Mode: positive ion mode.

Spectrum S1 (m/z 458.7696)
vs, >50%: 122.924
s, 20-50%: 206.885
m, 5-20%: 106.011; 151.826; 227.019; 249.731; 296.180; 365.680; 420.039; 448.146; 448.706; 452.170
Reads as inorganic or metal-containing ion. Retention time: 488 s. Collision energy 35.

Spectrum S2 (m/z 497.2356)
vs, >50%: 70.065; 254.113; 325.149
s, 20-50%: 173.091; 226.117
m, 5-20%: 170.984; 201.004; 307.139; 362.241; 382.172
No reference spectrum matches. Formula: undetermined. Retention time: 513 s. Collision energy 35.

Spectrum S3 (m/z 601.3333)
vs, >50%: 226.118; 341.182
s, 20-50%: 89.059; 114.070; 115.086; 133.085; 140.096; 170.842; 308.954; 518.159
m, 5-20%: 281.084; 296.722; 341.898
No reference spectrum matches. Formula: undetermined. The spectrum may be mixed. Retention time: 514 s. Collision energy 35.

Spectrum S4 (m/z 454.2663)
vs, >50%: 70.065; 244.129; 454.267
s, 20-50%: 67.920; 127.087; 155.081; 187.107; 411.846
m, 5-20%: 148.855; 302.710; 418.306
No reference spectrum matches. Formula: undetermined. Retention time: 515 s. Collision energy 35.

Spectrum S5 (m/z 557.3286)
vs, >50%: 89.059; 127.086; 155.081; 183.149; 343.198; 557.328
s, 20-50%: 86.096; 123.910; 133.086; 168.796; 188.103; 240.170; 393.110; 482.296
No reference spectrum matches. Formula: undetermined. Mass differences fit C2H5NO2 to 482.296. The spectrum may be mixed. Retention time: 518 s. Collision energy 35.

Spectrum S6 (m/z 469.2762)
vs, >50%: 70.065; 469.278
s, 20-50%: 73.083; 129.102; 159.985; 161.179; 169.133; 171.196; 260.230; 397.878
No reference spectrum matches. Formula: undetermined. Retention time: 526 s. Collision energy 35.

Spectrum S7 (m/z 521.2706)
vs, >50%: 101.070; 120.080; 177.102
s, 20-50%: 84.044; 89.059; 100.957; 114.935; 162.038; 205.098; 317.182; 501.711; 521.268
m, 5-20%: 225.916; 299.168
Main product ions: 177.102 C10H13N2O+, 120.080 C8H10N+, 101.070 C4H9N2O+. Tentative composition C24H37N6O7+. Retention time: 529 s. Collision energy 35.
Candidates for C24H36N6O7 [M+H]+, with the chance of each: 5% CC(C)CC(NC(=O)CNC(=O)CN)C(=O)NC(Cc1ccccc1)C(=O)NCC(=O)NC(C=O)CO | 5% CC(C)CC(NC(=O)C(Cc1ccccc1)NC(=O)CNC(=O)C(CCC(N)=O)NC(=O)CN)C(=O)O | 4% CC(C)CC(NC(=O)CNC(=O)C(N)Cc1ccccc1)C(=O)NCC(=O)NC(CCC(N)=O)C(=O)O (in silico) | 86% other

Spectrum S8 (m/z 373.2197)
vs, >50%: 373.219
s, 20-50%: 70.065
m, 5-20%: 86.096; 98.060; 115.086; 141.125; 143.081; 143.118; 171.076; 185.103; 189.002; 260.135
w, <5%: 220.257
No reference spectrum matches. Formula: undetermined. Retention time: 533 s. Collision energy 35.

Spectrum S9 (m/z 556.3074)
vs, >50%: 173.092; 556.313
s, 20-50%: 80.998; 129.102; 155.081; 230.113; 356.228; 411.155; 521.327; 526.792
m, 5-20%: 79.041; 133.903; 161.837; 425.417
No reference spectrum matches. Formula: undetermined. Retention time: 547 s. Collision energy 35.

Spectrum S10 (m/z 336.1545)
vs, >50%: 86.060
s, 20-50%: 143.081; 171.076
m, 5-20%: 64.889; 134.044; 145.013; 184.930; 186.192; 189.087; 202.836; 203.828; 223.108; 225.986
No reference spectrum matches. Tentative formulas, best first: C16H22N3O5+ (53% of fragment height). Retention time: 551 s. Collision energy 35.

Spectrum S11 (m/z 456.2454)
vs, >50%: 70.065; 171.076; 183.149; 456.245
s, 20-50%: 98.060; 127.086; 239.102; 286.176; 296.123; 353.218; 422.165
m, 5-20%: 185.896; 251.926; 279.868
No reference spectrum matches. Formula: undetermined. Retention time: 558 s. Collision energy 35.

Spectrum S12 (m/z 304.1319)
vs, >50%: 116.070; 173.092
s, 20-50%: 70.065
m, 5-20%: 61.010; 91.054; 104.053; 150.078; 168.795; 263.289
Main product ions: 173.092 C7H13N2O3+, 116.070 C5H10NO2+, 91.054 C7H7+, 70.065 C4H8N+. Ion C12H22N3O4S+, likely [M+H]+ of C12H21N3O4S; structure open. Retention time: 562 s. Collision energy 35.
Candidates for C12H21N3O4S [M+H]+, with the chance of each: 46% Met-Gly-Pro, CSCCC(N)C(=O)NCC(=O)N1CCCC1C(=O)O | 8% Met-Pro-Gly, CSCCC(N)C(=O)N1CCCC1C(=O)NCC(=O)O | 46% other

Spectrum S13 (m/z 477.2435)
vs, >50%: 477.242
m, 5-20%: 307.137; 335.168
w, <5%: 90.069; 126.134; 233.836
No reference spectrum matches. Formula: undetermined. Retention time: 581 s. Collision energy 35.

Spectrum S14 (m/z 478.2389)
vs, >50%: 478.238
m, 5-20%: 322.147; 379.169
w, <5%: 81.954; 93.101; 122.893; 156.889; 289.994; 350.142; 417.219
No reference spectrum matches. Tentative formulas, best first: C20H36N3O10+ (40% of fragment height). Retention time: 583 s. Collision energy 35.

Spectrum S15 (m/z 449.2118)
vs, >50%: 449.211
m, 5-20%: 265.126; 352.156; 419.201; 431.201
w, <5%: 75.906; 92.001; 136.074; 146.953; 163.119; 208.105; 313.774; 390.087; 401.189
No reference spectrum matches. Formula: undetermined. Mass differences fit H2O to 431.201, CH2O to 419.201. Retention time: 596 s. Collision energy 35.

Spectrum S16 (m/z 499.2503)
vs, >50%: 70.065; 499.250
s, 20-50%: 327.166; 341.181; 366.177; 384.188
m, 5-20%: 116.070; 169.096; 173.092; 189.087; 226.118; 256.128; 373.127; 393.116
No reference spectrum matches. Formula: undetermined. Retention time: 608 s. Collision energy 35.

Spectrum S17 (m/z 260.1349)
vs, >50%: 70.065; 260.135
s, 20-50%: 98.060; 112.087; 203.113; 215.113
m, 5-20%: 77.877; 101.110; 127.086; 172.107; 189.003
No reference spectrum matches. Formula: undetermined. Mass differences fit CH3NO to 215.113. Retention time: 610 s. Collision energy 35.

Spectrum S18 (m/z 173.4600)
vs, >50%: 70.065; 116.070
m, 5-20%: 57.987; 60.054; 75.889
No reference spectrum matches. Formula: undetermined. The spectrum may be mixed. Retention time: 611 s. Collision energy 35.

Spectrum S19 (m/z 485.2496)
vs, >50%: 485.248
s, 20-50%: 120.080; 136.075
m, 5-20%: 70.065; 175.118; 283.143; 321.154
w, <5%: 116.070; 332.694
Peaks explained: 321.154 C15H21N4O4+, 283.143 C17H19N2O2+, 175.118 C6H15N4O2+, 136.075 C8H10NO+, 120.080 C8H10N+, 70.065 C4H8N+. Ion C24H33N6O5+, likely [M+H]+ of C24H32N6O5; structure open. Retention time: 612 s. Collision energy 35.
Candidates for C24H32N6O5 [M+H]+, with the chance of each: 38% Tyr-Phe-Arg, NC(N)=NCCCC(NC(=O)C(Cc1ccccc1)NC(=O)C(N)Cc1ccc(O)cc1)C(=O)O | 20% Phe-Tyr-Arg, NC(N)=NCCCC(NC(=O)C(Cc1ccc(O)cc1)NC(=O)C(N)Cc1ccccc1)C(=O)O | 6% Phe-Arg-Tyr, NC(N)=NCCCC(NC(=O)C(N)Cc1ccccc1)C(=O)NC(Cc1ccc(O)cc1)C(=O)O | 5% Arg-Tyr-Phe, NC(N)=NCCCC(N)C(=O)NC(Cc1ccc(O)cc1)C(=O)NC(Cc1ccccc1)C(=O)O | 31% other

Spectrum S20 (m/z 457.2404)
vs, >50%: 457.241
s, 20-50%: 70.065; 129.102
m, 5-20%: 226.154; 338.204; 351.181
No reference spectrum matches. Formula: undetermined. Retention time: 619 s. Collision energy 35.

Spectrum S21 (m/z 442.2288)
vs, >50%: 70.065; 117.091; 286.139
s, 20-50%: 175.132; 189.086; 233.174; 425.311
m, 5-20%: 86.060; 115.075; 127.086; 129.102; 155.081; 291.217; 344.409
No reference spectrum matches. Formula: undetermined. The spectrum may be mixed. Retention time: 620 s. Collision energy 35.

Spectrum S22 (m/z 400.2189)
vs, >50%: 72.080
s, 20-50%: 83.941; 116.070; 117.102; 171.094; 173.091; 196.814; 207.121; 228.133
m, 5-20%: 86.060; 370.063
Tentative composition C17H30N5O6+. Another ion of the same compound would help confirm this. Retention time: 621 s. Collision energy 35.

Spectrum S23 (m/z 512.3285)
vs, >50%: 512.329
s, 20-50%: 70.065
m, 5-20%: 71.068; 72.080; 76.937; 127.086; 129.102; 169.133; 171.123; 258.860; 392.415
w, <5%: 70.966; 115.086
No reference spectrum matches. Formula: undetermined. Retention time: 622 s. Collision energy 35.

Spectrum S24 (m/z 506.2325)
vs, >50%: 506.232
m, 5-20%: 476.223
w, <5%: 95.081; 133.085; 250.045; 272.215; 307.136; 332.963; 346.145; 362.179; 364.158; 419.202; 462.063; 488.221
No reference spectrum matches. Formula: undetermined. Mass differences fit H2O to 488.221. Retention time: 623 s. Collision energy 35.

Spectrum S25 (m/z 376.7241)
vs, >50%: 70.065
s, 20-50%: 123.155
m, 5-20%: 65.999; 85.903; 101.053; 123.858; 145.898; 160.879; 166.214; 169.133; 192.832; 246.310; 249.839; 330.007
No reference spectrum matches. Formula: undetermined. Retention time: 631 s. Collision energy 35.

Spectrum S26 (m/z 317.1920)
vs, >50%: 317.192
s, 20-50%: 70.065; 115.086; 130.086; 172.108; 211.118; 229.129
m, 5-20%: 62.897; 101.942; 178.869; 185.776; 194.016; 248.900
Ion C12H25N6O4+, likely [M+H]+ of C12H24N6O4; structure open. This scan alone may not settle the call. Retention time: 636 s. Collision energy 35.

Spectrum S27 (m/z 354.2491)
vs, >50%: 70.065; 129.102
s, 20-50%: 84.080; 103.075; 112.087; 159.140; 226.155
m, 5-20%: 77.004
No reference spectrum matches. Formula: undetermined. The spectrum may be mixed. Retention time: 636 s. Collision energy 35.

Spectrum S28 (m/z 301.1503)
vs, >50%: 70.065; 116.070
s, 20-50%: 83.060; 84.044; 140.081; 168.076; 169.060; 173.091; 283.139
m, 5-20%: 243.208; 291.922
Assigned ions: 168.076 C7H10N3O2+, 116.070 C5H10NO2+, 70.065 C4H8N+. Tentatively Gln-Gly-Pro, NC(=O)CCC(N)C(=O)NCC(=O)N1CCCC1C(=O)O or a related isomer (C12H20N4O5, [M+H]+). Class: Polypeptides. Retention time: 640 s. Collision energy 35.
Candidates for C12H20N4O5 [M+H]+, with the chance of each: 64% Gln-Gly-Pro, NC(=O)CCC(N)C(=O)NCC(=O)N1CCCC1C(=O)O | 36% other

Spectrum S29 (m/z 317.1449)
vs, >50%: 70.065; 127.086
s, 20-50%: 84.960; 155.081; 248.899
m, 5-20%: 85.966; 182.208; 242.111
Peaks explained: 127.086 C6H11N2O+, 70.065 C4H8N+. Tentative composition C12H21N4O6+. Retention time: 643 s. Collision energy 35.

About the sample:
Source: Homo sapiens
Acquired on: Obitrap ID-X Tribrid
Method: HILIC, positive ESI, metabolomics
Decomposition stage: Skeletonised
Time: 790 days post-mortem
Material: tibial bone
Clinical group: deceased body donor
Dataset: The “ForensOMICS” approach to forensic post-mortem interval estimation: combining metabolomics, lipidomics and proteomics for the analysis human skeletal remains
